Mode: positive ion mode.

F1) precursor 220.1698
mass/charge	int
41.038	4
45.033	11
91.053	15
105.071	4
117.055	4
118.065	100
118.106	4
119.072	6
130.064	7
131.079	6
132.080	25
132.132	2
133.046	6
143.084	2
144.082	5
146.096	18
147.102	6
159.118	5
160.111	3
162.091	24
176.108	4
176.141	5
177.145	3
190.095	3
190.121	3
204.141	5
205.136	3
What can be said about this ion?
Ion C14H22NO+, likely [M+H]+ of C14H21NO; structure open. (p = 0.72). Eluted at 1.4 min.
Annotated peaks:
- m/z 162.091 C10H12NO+ (loss of C4H10)
- m/z 159.118 C12H15+ (loss of C2H7NO)
- m/z 146.096 C10H12N+ (loss of C4H10O)
- m/z 132.080 C9H10N+ (loss of C5H12O)
- m/z 118.065 C8H8N+
- m/z 105.071 C8H9+
- m/z 91.053 C7H7+
- m/z 45.033 C2H5O+

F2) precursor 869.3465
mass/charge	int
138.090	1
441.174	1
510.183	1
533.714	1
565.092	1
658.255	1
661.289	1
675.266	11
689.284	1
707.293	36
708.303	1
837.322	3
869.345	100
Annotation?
Ion C42H53N4O16+, likely [M+H]+ of C42H52N4O16; structure open. (p = 0.86). Eluted at 1.5 min.
Annotated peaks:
- m/z 869.345 C42H53N4O16+ precursor
- m/z 837.322 C41H49N4O15+ (loss of CH4O)

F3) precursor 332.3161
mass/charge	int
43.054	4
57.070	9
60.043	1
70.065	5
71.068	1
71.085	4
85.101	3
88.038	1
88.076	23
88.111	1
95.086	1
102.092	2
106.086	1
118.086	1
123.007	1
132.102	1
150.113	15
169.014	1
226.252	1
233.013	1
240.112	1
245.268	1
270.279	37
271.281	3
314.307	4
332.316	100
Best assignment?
Ion C19H42NO3+, likely [M+H]+ of C19H41NO3; structure open. Likely class: Organonitrogen compounds. (p = 0.87). Eluted at 1.6 min.
Structure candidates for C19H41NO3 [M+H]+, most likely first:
- CCCCCCCCCCCCCN(CCO)CCOCCO (in silico), p=0.20
- not listed, p=0.80
Annotated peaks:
- m/z 332.316 C19H42NO3+ precursor
- m/z 314.307 C19H40NO2+ (loss of H2O)
- m/z 270.279 C17H36NO+ (loss of C2H6O2)
- m/z 150.113 C6H16NO3+
- m/z 102.092 C5H12NO+
- m/z 88.076 C4H10NO+
- m/z 85.101 C6H13+
- m/z 71.085 C5H11+
- m/z 70.065 C4H8N+
- m/z 57.070 C4H9+
- m/z 43.054 C3H7+

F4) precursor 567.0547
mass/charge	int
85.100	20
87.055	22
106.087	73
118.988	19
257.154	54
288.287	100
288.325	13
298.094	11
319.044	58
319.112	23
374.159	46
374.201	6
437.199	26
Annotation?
By mass alone: 106.087 C4H12NO2+, 87.055 C3H7N2O+. Eluted at 1.6 min.

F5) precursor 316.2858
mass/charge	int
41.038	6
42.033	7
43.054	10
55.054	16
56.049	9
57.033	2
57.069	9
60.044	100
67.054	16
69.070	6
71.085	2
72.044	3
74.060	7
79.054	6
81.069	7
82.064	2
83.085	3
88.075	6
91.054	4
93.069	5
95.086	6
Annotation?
Ion C18H38NO3+, likely [M+H]+ of C18H37NO3; structure open. (p = 0.75). Eluted at 1.6 min.
Annotated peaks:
- m/z 95.086 C7H11+
- m/z 93.069 C7H9+
- m/z 91.054 C7H7+
- m/z 88.075 C4H10NO+
- m/z 81.069 C6H9+
- m/z 79.054 C6H7+
- m/z 74.060 C3H8NO+
- m/z 69.070 C5H9+
- m/z 67.054 C5H7+
- m/z 60.044 C2H6NO+
- m/z 57.069 C4H9+
- m/z 56.049 C3H6N+
- m/z 55.054 C4H7+
- m/z 43.054 C3H7+
- m/z 42.033 C2H4N+
- m/z 41.038 C3H5+

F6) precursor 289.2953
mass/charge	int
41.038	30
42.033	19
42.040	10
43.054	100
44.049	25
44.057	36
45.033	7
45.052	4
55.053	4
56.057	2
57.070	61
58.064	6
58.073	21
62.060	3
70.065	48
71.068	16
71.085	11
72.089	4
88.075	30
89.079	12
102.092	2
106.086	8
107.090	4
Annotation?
By mass alone: 88.075 C4H10NO+, 71.085 C5H11+, 70.065 C4H8N+, 58.064 C3H8N+, 57.070 C4H9+, 45.033 C2H5O+, 44.049 C2H6N+, 43.054 C3H7+, 42.033 C2H4N+, 41.038 C3H5+. Eluted at 1.7 min.

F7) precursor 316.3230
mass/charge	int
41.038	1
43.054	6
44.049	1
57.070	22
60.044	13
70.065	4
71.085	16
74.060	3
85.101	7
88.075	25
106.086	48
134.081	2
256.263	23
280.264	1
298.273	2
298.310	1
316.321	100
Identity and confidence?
Ion C19H42NO2+, likely [M+H]+ of C19H41NO2; structure open. (p = 0.86). Eluted at 1.7 min.
Structure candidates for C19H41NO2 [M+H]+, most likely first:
- 2-[2-hydroxyethyl(pentadecyl)amino]ethanol, CCCCCCCCCCCCCCCN(CCO)CCO, p=0.30
- not listed, p=0.70
Annotated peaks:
- m/z 316.321 C19H42NO2+ precursor
- m/z 256.263 C16H34NO+ (loss of C3H8O)
- m/z 106.086 C4H12NO2+
- m/z 88.075 C4H10NO+
- m/z 85.101 C6H13+
- m/z 74.060 C3H8NO+
- m/z 71.085 C5H11+
- m/z 70.065 C4H8N+
- m/z 60.044 C2H6NO+
- m/z 57.070 C4H9+
- m/z 43.054 C3H7+

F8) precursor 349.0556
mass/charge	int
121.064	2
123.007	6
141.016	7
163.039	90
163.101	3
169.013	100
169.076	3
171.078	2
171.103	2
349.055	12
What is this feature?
Ion C16H13O9+, likely [M+H]+ of C16H12O9; structure open. (p = 0.88). Eluted at 1.7 min.
Annotated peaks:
- m/z 349.055 C16H13O9+ precursor
- m/z 169.013 C7H5O5+
- m/z 163.039 C9H7O3+

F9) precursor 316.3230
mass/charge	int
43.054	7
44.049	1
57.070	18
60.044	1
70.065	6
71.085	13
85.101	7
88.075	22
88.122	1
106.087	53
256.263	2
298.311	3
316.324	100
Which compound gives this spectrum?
Candidate ion formulas, none certain: C19H42NO2+, score 0.70. If right, neutral C19H41NO2, [M+H]+. If C19H42NO2+: peaks explained: 298.311 C19H40NO+, 256.263 C16H34NO+, 106.087 C4H12NO2+, 88.075 C4H10NO+, 85.101 C6H13+, 71.085 C5H11+, 70.065 C4H8N+, 57.070 C4H9+, 43.054 C3H7+. Eluted at 1.7 min.

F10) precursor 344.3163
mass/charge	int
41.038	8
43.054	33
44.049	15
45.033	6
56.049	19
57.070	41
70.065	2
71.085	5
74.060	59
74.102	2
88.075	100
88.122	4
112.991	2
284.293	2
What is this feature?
Ion C20H42NO3+, likely [M+H]+ of C20H41NO3; structure open. (p = 0.83). Eluted at 1.8 min.
Annotated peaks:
- m/z 88.075 C4H10NO+
- m/z 74.060 C3H8NO+
- m/z 71.085 C5H11+
- m/z 57.070 C4H9+
- m/z 56.049 C3H6N+
- m/z 45.033 C2H5O+
- m/z 44.049 C2H6N+
- m/z 43.054 C3H7+
- m/z 41.038 C3H5+

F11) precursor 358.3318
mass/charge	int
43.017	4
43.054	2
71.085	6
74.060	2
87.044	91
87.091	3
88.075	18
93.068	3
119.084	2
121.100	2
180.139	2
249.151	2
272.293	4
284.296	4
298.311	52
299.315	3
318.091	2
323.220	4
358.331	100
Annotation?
Ion formula probably C21H44NO3+. (p = 0.52). Eluted at 1.9 min.
Structure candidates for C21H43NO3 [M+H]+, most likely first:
- CCCCCCCCCCCCCCCN(CCO)CCOC(C)=O (in silico), p=0.10
- not listed, p=0.90
Annotated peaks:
- m/z 358.331 C21H44NO3+ precursor
- m/z 298.311 C19H40NO+ (loss of C2H4O2)
- m/z 284.296 C18H38NO+ (loss of C3H6O2)
- m/z 272.293 C17H38NO+ (loss of C4H6O2)
- m/z 88.075 C4H10NO+
- m/z 87.044 C4H7O2+
- m/z 71.085 C5H11+
- m/z 43.017 C2H3O+

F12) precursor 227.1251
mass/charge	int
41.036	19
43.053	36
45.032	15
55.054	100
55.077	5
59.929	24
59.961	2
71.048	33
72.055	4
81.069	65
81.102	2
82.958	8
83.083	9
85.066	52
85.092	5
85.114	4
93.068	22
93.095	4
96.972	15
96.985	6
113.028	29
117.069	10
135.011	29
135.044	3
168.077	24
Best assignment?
By mass alone: 85.066 C5H9O+, 55.054 C4H7+, 43.053 C3H7+. Eluted at 1.9 min.

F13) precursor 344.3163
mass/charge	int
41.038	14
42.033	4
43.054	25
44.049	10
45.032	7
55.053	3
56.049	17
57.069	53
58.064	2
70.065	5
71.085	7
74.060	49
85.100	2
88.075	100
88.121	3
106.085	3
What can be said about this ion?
Ion C20H42NO3+, likely [M+H]+ of C20H41NO3; structure open. (p = 0.83). Eluted at 1.9 min.
Annotated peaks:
- m/z 88.075 C4H10NO+
- m/z 74.060 C3H8NO+
- m/z 71.085 C5H11+
- m/z 70.065 C4H8N+
- m/z 57.069 C4H9+
- m/z 56.049 C3H6N+
- m/z 44.049 C2H6N+
- m/z 43.054 C3H7+
- m/z 42.033 C2H4N+
- m/z 41.038 C3H5+

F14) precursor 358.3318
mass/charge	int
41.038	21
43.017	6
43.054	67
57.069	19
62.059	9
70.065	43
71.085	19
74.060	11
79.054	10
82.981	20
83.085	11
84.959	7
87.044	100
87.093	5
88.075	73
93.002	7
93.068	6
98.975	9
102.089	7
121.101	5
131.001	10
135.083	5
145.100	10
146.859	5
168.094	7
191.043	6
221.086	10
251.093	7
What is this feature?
Ion C21H44NO3+, likely [M+H]+ of C21H43NO3; structure open. (p = 0.72). Eluted at 1.9 min.
Annotated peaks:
- m/z 145.100 C11H13+
- m/z 121.101 C9H13+
- m/z 88.075 C4H10NO+
- m/z 87.044 C4H7O2+
- m/z 83.085 C6H11+
- m/z 79.054 C6H7+
- m/z 74.060 C3H8NO+
- m/z 71.085 C5H11+
- m/z 70.065 C4H8N+
- m/z 62.059 C2H8NO+
- m/z 57.069 C4H9+
- m/z 43.054 C3H7+
- m/z 43.017 C2H3O+
- m/z 41.038 C3H5+

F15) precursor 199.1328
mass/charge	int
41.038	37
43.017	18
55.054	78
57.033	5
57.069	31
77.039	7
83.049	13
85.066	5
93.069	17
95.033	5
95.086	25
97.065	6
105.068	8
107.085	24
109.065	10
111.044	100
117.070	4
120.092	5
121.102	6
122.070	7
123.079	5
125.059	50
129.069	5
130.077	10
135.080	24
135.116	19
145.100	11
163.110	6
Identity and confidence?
Ion formula C11H19O3+; adduct and structure open. A better scan would help confirm this. (p = 0.98). Eluted at 1.9 min.
Annotated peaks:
- m/z 145.100 C11H13+ (loss of 3 H2O)
- m/z 135.116 C10H15+ (loss of CH2O2 + H2O)
- m/z 135.080 C9H11O+ (loss of C2H8O2)
- m/z 129.069 C10H9+ (loss of CH10O3)
- m/z 125.059 C7H9O2+ (loss of C4H10O)
- m/z 123.079 C8H11O+ (loss of C3H8O2)
- m/z 121.102 C9H13+ (loss of C2H6O3)
- m/z 117.070 C9H9+ (loss of C2H10O3)
- m/z 111.044 C6H7O2+ (loss of C5H12O)
- m/z 109.065 C7H9O+ (loss of C4H10O2)
- m/z 107.085 C8H11+ (loss of C3H8O3)
- m/z 97.065 C6H9O+
- m/z 95.086 C7H11+
- m/z 93.069 C7H9+
- m/z 83.049 C5H7O+
- m/z 77.039 C6H5+
- m/z 57.069 C4H9+
- m/z 57.033 C3H5O+
- m/z 55.054 C4H7+
- m/z 43.017 C2H3O+
- m/z 41.038 C3H5+

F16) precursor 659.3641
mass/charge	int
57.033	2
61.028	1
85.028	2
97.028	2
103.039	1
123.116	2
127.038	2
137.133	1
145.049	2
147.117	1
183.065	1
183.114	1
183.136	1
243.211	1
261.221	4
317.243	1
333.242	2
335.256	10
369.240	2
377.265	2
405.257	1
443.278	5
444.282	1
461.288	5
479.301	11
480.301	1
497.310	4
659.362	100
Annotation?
Ion formula probably C33H55O13+. (p = 0.60). Eluted at 2.0 min.
Annotated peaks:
- m/z 659.362 C33H55O13+ precursor
- m/z 497.310 C27H45O8+
- m/z 479.301 C27H43O7+
- m/z 461.288 C27H41O6+
- m/z 335.256 C21H35O3+
- m/z 333.242 C21H33O3+
- m/z 261.221 C18H29O+
- m/z 243.211 C18H27+
- m/z 183.065 C9H11O4+
- m/z 147.117 C11H15+
- m/z 145.049 C6H9O4+
- m/z 137.133 C10H17+
- m/z 127.038 C6H7O3+
- m/z 123.116 C9H15+
- m/z 103.039 C4H7O3+
- m/z 97.028 C5H5O2+
- m/z 85.028 C4H5O2+
- m/z 61.028 C2H5O2+
- m/z 57.033 C3H5O+

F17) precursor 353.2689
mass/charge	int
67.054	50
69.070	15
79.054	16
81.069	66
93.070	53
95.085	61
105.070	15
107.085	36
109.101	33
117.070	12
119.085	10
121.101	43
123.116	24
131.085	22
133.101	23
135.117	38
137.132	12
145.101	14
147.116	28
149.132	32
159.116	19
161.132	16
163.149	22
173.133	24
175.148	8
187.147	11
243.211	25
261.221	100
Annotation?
A weak lead: MG 18:3, C21H36O4, [M+H]+. (p = 0.57). Eluted at 2.0 min.
Annotated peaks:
- m/z 261.221 C18H29O+ (loss of C3H8O3)
- m/z 243.211 C18H27+
- m/z 187.147 C14H19+
- m/z 175.148 C13H19+
- m/z 173.133 C13H17+
- m/z 163.149 C12H19+
- m/z 161.132 C12H17+
- m/z 159.116 C12H15+
- m/z 149.132 C11H17+
- m/z 147.116 C11H15+
- m/z 145.101 C11H13+
- m/z 137.132 C10H17+
- m/z 135.117 C10H15+
- m/z 133.101 C10H13+
- m/z 131.085 C10H11+
- m/z 123.116 C9H15+
- m/z 121.101 C9H13+
- m/z 119.085 C9H11+
- m/z 117.070 C9H9+
- m/z 109.101 C8H13+
- m/z 107.085 C8H11+
- m/z 105.070 C8H9+
- m/z 95.085 C7H11+
- m/z 93.070 C7H9+
- m/z 81.069 C6H9+
- m/z 79.054 C6H7+
- m/z 69.070 C5H9+
- m/z 67.054 C5H7+

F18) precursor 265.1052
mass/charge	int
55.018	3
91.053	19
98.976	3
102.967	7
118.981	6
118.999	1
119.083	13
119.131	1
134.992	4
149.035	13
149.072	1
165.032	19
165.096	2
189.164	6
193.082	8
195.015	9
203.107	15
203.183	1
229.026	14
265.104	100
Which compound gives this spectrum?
Ion formula probably C12H18NaO5+. A better scan would help confirm this. Eluted at 2.0 min.

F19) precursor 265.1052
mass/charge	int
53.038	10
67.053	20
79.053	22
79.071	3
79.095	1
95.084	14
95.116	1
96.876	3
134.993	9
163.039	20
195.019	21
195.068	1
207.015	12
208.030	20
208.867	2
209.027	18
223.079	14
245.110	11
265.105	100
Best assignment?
Ion formula probably C12H18NaO5+. A better scan would help confirm this. Eluted at 2.0 min.

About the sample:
Organism: Thapsia garganica
Preparation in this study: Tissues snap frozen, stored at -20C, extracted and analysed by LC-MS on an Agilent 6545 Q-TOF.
Data set: Thapsia Chemical Defense
